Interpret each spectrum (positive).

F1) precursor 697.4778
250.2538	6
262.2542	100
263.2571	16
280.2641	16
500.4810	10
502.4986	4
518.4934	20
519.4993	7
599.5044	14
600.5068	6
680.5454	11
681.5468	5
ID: Tentative composition C39H70O8P+. A better scan would help confirm this. Much of the strong signal is not assigned to this ion. RT 609 s.

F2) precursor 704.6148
149.0018	5
262.2525	6
263.2598	7
264.2598	4
265.2581	3
384.3232	4
549.4847	7	C33H66NaO4+ (C9H17NO lost)
575.5063	6	C35H68NaO4+ (C7H15NO lost)
577.5114	3
603.5383	13
604.5378	9
605.5479	7	C37H74NaO4+ (C5H9NO lost)
704.6175	100	precursor
ID: A weak lead: Cer 42:1;O4, C42H83NO5, [M+Na]+. This ion alone may not settle the call. RT 609 s.

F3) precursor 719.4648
93.0705	4	C7H9+
95.0864	4	C7H11+
109.1030	4
121.1020	5	C9H13+
135.1180	5	C10H15+
183.0422	6
261.2273	5
263.2363	7	C16H32NaO+
335.2635	7
337.2745	10
575.5032	26
576.5071	10
597.4892	100	C37H66NaO4+ (C2H3O4P lost)
598.4908	18
599.5031	7	C37H68NaO4+ (C2HO4P lost)
621.4865	6	C39H66NaO4+ (H3PO4 lost)
622.4881	5
719.4565	5
ID: Tentative composition C39H69NaO8P+. RT 631 s.

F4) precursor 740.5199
95.0867	6	C7H11+
135.1210	4
148.9979	72
167.0052	5
183.0390	5
184.0748	4	C5H15NO4P+
261.2242	5
263.2392	8	C18H31O+
306.2809	4	C20H36NO+
337.2734	6	C21H37O3+
465.2386	5
467.2520	9
597.4894	100
598.4909	34
599.4977	14
601.5176	9
619.4702	73	C34H68O7P+ (C7H7NO lost)
637.4831	5
ID: Tentative composition C41H75NO8P+. Likely class: Glycerophospholipids. RT 637 s.

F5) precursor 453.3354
187.0377	100	C9H8NaO3+
188.0416	12
205.0496	5
453.3331	13	precursor
ID: Tentative composition C28H46NaO3+. RT 639 s.
Chance of each structure for C28H46O3 [M+Na]+: 0.11 Cc1c(O)cc2c(c1C=O)OC(C)(CCCC(C)CCCC(C)CCCC(C)C)CC2; 0.10 Cc1cc(O)c(C=O)c2c1OC(C)(CCCC(C)CCCC(C)CCCC(C)C)CC2; 0.06 CC(=O)c1c(O)ccc2c1OC(C)(CCCC(C)CCCC(C)CCCC(C)C)CC2; 0.04 CC(=O)c1cc2c(cc1O)OC(C)(CCCC(C)CCCC(C)CCCC(C)C)CC2; 0.69 something else

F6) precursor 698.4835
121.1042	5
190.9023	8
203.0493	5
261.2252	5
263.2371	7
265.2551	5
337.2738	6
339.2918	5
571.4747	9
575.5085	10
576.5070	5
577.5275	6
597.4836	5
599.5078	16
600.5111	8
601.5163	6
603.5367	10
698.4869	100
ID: Tentative composition C37H71NaO8P+. What was isolated is the M+1 isotope of that ion. RT 647 s.

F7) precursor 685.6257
105.0705	8	C8H9+
355.3036	7
384.3277	73	C26H42NO+
385.3308	20
386.3424	100	C26H44NO+
387.3470	34
388.3508	5
401.3547	24	C26H45N2O+
402.3561	8
403.3689	28	C26H47N2O+
404.3736	9
667.6137	28	C44H79N2O2+ (H2O lost)
668.6183	11
ID: Tentative composition C44H81N2O3+. RT 664 s.
Chance of each structure for C44H80N2O3 [M+H]+: 0.26 CCCCCCCCCCCCCCCCCC(=O)NCc1cccc(CNC(=O)CCCCCCCCCCC(O)CCCCCC)c1; 0.74 something else

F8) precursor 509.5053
226.2169	22	C14H28NO+
253.2665	11
254.2482	100	C16H32NO+
255.2530	18
271.2757	23	C16H35N2O+
272.2797	4
281.2966	8	C18H37N2+
282.2803	97	C18H36NO+
283.2831	15
299.3045	15
310.3117	17	C20H40NO+ (C12H25NO lost)
311.3138	7
509.5039	4	precursor
ID: Tentatively N-[2-(tetradecanoylamino)ethyl]hexadecanamide, CCCCCCCCCCCCCCCC(=O)NCCNC(=O)CCCCCCCCCCCCC or a related isomer (C32H64N2O2, [M+H]+). Likely class: Fatty Acyls. RT 671 s.
Chance of each structure for C32H64N2O2 [M+H]+: 0.50 N-[2-(tetradecanoylamino)ethyl]hexadecanamide, CCCCCCCCCCCCCCCC(=O)NCCNC(=O)CCCCCCCCCCCCC; 0.50 something else

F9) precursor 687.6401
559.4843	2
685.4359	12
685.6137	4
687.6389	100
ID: The ion is C42H84N2NaO3+. This ion alone may not settle the call. RT 680 s.

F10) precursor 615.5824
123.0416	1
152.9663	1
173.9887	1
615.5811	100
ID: The ion is C38H76N2NaO2+. This ion alone may not settle the call. RT 714 s.

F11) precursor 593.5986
173.9910	7
215.9947	6
237.9831	5
309.3271	19	C20H41N2+
310.3129	100	C20H40NO+
311.3151	24
312.3167	4
327.3404	46
328.3409	6
593.6057	6	precursor
ID: Tentative composition C38H77N2O2+. The call may need more than this one scan. RT 715 s.
Chance of each structure for C38H76N2O2 [M+H]+: 0.52 CCCCCCCCCCCCCCCCCC(=O)NCCNC(=O)CCCCCCCCCCCCCCCCC; 0.03 N-(2-aminoethyl)-N-octadecanoyloctadecanamide, CCCCCCCCCCCCCCCCCC(=O)N(CCN)C(=O)CCCCCCCCCCCCCCCCC; 0.45 something else

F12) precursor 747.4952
148.9982	100	C2H7NaO4P+
167.0086	4	C2H9NaO5P+
467.2533	20	C23H41NaO6P+
485.2686	5
597.4924	4	C39H65O4+ (C2H8NaO4P lost)
599.5031	23
600.5063	13
619.4678	6
621.4870	62
622.4888	29
623.4930	7
745.4771	11
747.4948	73	precursor
ID: Tentatively CCCCCC=CCC=CCCCCCCCC(=O)OCC(COP(=O)(O)OCC)OC(=O)CCCCCCCC=CCC=CCCCCC or a related isomer (C41H73O8P, [M+Na]+). Likely class: Glycerophospholipids. RT 728 s.
Chance of each structure for C41H73O8P [M+Na]+: 0.52 CCCCCC=CCC=CCCCCCCCC(=O)OCC(COP(=O)(O)OCC)OC(=O)CCCCCCCC=CCC=CCCCCC; 0.07 CCCC=CCC=CCCCCCCCC(=O)OCC(COP(=O)(O)OCC)OC(=O)CCCCCCCCCC=CCC=CCCCCC; 0.03 CCCCC=CCC=CCCCCCCCC(=O)OCC(COP(=O)(O)OCC)OC(=O)CCCCCCCC=CCC=CCCCCCC; 0.38 something else

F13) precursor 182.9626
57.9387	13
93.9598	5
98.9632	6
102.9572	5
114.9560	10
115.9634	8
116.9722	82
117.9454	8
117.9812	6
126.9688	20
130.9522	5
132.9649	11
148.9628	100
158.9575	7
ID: Reads as inorganic or metal-containing ion. RT 792 s.

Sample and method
Source given for the study: food metagenome
Mass spectrometer: maXis
Study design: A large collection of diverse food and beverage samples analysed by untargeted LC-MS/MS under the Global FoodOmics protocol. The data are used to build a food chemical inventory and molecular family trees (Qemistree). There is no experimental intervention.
Sample metadata: method: dilution 1x; material: Raspberries
Study: GFOP - subsets - Qemistree
Keywords: food, global foodomics
